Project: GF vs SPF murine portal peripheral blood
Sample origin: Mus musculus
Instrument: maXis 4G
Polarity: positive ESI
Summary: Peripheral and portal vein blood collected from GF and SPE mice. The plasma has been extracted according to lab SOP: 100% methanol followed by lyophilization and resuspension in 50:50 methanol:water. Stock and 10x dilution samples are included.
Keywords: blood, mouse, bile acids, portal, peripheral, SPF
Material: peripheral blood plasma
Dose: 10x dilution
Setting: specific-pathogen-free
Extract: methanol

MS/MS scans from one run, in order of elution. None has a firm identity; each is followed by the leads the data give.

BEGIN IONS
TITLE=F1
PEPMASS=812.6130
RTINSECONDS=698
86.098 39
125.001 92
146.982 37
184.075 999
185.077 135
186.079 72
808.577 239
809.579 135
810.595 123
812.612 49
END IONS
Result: Tentatively the lipid PC 38:4 (C46H84NO8P, [M+H]+). The selected precursor is its M+2 isotope peak. Confidence 0.68.

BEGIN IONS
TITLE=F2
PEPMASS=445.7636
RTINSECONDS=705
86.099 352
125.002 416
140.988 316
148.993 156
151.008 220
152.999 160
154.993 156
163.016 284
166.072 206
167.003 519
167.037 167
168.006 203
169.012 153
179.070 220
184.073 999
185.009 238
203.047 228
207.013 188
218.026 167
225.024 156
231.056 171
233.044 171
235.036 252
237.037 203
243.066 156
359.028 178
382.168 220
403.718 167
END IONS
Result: Mass differences fit C3H6 to 403.718.

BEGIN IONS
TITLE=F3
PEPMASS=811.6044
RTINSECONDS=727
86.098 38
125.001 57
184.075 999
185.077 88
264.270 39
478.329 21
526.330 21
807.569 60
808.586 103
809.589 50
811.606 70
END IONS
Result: Likely the lipid PC 38:4 (C46H84NO8P, [M+H]+). The selected precursor is its M+1 isotope peak. Confidence 0.87.

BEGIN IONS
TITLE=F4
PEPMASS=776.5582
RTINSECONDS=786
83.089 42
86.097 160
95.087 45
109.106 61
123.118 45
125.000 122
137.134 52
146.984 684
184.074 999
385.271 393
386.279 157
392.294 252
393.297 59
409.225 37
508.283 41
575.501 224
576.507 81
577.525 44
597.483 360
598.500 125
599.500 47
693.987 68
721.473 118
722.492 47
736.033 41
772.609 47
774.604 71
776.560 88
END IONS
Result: Tentative composition C45H79NO7P+. Confidence 0.63.

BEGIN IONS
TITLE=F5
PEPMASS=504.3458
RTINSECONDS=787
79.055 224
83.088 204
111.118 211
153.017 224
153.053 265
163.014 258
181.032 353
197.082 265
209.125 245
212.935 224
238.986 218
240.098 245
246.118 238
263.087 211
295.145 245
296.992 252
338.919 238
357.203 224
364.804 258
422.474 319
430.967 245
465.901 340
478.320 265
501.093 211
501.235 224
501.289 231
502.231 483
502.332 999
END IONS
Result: Not annotated.

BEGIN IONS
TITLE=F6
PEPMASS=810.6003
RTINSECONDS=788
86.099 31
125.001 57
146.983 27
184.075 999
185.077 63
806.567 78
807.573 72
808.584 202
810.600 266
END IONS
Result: Ion C46H85NO8P+, likely [M+H]+ of C46H84NO8P; structure open. Class: Glycerophospholipids. A better scan would help confirm this. Confidence 0.86.

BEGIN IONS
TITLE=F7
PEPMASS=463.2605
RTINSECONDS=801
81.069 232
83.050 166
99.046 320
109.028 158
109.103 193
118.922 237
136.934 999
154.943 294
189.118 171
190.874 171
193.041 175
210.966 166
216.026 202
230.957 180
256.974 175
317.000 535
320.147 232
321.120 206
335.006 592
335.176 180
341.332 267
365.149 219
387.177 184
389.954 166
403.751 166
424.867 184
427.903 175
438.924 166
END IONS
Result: No annotation.

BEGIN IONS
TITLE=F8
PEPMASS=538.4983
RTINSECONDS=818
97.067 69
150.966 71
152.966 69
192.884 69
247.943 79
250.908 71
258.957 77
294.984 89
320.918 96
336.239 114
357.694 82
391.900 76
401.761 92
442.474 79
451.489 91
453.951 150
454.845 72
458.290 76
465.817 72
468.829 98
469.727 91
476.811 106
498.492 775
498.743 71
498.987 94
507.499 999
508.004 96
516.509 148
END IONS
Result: Tentative composition C37H64NO+. Much of the strong signal is not assigned to this ion.

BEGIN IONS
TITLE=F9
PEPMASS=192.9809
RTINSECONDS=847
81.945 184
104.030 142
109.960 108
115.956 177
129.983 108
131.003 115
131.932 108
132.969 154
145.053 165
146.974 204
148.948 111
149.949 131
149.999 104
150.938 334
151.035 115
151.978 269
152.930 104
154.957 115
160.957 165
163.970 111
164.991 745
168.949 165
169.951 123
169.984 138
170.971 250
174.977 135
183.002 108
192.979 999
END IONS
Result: Reads as inorganic or metal-containing ion. Confidence 0.65.

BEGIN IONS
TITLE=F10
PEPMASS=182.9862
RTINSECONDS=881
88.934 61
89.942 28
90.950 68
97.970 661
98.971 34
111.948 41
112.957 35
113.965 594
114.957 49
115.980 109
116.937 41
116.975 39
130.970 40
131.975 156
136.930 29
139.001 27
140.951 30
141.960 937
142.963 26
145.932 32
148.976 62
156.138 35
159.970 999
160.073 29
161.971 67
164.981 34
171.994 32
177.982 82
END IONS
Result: Reads as inorganic or metal-containing ion. Confidence 0.80.
